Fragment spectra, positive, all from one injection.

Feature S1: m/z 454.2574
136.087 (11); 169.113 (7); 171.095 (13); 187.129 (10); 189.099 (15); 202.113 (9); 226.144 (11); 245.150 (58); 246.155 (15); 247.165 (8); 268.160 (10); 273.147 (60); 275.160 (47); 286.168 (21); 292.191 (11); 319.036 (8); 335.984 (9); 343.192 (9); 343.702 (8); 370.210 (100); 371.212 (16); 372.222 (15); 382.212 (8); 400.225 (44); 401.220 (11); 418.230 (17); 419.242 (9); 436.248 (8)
Neutral losses: 3 H2O to 400.225. Ranked ion formulas (unconfirmed): C22H36N3O7+ (89% of fragment height). Elutes at 5.1 min.

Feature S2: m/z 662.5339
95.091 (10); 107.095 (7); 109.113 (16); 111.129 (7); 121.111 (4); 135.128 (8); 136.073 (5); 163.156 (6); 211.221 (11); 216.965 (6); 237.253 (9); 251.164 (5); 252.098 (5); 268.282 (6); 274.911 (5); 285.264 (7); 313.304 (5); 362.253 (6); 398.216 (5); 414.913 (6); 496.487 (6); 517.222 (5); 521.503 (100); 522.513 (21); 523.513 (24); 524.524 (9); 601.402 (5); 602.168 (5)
By mass alone: 163.156 C6H19N4O+. Ranked ion formulas (unconfirmed): C40H72NO6+ (49% of fragment height). Elutes at 20.5 min.

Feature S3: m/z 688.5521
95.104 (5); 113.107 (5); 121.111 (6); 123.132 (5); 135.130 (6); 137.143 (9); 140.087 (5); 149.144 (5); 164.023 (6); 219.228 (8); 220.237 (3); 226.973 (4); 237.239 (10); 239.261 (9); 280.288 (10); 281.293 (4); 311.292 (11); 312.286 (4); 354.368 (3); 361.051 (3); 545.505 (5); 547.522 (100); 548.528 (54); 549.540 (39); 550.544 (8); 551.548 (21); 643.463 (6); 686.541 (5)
Likely inorganic or metal-containing ion. This scan alone may not settle the call. Elutes at 20.5 min.

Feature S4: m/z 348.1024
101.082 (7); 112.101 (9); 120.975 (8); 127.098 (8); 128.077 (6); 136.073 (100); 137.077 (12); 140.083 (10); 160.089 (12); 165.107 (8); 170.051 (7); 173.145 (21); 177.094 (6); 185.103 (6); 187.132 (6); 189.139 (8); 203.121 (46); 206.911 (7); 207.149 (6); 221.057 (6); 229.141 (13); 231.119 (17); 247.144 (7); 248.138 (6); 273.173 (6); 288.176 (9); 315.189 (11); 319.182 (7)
Ranked ion formulas (unconfirmed): C14H23NO5PS+ (71% of fragment height). Elutes at 7.8 min.

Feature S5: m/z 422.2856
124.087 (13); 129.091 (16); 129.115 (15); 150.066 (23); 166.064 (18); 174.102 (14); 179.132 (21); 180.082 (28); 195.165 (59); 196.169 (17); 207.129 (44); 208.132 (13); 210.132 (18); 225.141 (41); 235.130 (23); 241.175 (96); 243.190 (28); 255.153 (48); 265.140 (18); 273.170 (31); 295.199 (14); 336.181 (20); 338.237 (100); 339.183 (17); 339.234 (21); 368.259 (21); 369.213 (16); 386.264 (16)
Neutral losses: 2 H2O to 386.264. Elutes at 2.4 min.

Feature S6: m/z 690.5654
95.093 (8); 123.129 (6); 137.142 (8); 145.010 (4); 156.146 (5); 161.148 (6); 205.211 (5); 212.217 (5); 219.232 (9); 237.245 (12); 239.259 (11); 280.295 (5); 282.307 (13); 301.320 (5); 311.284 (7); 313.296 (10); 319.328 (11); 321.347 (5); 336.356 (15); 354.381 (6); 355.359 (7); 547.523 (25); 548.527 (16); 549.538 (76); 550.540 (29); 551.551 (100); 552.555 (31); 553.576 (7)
Ranked ion formulas (unconfirmed): C42H76NO6+ (70% of fragment height). Elutes at 19.6 min.

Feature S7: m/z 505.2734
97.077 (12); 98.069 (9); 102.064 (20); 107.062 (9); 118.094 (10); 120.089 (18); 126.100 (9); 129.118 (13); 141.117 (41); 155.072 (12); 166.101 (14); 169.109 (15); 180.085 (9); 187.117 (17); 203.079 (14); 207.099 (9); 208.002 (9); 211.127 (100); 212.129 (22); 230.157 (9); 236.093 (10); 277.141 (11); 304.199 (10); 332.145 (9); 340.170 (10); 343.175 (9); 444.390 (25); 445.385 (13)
By mass alone: 102.064 C3H8N3O+, 97.077 C5H9N2+. Elutes at 9.8 min.

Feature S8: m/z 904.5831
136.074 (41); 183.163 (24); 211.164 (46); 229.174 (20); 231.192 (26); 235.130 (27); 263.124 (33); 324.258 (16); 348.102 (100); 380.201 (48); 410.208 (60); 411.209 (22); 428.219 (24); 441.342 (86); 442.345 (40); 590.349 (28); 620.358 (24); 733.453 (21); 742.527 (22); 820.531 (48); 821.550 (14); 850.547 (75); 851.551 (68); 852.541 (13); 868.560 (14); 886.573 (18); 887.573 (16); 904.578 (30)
Neutral losses: H2O to 886.573, 2 H2O to 868.560, 3 H2O to 850.547, C6H10O5 to 742.527. Elutes at 9.1 min.

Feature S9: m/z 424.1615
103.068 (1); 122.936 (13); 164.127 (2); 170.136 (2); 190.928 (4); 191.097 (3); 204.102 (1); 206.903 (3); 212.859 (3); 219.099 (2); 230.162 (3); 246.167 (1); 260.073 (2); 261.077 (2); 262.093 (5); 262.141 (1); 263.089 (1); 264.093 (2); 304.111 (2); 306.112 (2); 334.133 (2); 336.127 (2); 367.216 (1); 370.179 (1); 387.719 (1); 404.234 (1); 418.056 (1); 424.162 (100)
By mass alone: 164.127 C7H18NO3+. Elutes at 1.3 min.

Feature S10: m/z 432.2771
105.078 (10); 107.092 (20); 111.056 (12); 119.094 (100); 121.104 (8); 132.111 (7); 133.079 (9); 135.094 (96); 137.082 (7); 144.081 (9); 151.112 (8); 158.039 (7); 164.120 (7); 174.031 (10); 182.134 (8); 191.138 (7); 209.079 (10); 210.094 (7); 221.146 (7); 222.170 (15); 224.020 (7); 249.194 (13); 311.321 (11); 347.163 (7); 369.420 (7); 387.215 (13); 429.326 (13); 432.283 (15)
By mass alone: 111.056 C5H7N2O+. Elutes at 10.6 min.

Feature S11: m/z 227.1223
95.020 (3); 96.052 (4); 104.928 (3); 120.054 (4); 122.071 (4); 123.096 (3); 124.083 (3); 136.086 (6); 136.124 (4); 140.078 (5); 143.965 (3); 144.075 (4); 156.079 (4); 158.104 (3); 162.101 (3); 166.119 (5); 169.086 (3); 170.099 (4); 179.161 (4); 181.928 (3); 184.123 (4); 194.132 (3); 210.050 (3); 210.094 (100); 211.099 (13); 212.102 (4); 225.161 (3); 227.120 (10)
Ranked ion formulas (unconfirmed): C11H19N2OS+ (28% of fragment height). Elutes at 9.6 min.

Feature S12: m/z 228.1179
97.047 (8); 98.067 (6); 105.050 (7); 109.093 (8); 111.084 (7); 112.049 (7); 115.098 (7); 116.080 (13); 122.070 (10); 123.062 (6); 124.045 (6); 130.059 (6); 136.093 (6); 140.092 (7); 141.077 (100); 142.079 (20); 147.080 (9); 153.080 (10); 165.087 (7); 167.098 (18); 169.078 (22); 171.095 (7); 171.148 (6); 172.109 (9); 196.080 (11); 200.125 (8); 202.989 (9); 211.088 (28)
By mass alone: 140.092 C5H10N5+. Elutes at 2.6 min.

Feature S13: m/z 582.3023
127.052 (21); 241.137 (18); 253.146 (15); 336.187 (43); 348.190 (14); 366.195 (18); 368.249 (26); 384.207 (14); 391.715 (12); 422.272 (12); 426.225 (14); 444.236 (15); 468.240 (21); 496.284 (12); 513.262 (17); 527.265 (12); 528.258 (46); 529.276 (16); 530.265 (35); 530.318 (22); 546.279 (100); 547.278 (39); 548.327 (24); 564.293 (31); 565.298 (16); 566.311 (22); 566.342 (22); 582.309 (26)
Neutral losses: H2O to 564.293, 2 H2O to 546.279. Elutes at 1.8 min.

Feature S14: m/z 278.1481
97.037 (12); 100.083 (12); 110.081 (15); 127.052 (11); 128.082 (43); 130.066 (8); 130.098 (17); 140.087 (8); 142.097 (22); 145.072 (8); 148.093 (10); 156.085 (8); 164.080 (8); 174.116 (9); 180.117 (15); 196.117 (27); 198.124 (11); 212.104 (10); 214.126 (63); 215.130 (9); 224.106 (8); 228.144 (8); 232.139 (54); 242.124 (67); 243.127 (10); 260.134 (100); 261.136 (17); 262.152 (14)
Ranked ion formulas (unconfirmed): C12H21N3NaO3+ (74% of fragment height). Elutes at 1.9 min.

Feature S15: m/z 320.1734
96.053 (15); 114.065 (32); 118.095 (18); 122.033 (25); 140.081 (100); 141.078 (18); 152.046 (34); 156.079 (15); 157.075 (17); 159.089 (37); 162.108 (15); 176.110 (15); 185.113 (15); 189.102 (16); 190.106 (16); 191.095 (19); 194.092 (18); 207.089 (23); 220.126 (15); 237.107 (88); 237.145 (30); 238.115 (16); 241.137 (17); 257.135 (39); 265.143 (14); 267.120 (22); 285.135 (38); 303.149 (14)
Neutral losses: NH3 to 303.149, H2O + NH3 to 285.135. Elutes at 1.6 min.

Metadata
Organism listed for the study: Colostethus panamansis
Acquired on: maXis
Sample: medium: R2A broth; extract: ethyl acetate; setting: dorsal skin
Data set: 3D molecular cartography of the Panamanian rocket frog Colostethus panamansis (Dendrobatidae)
Tags: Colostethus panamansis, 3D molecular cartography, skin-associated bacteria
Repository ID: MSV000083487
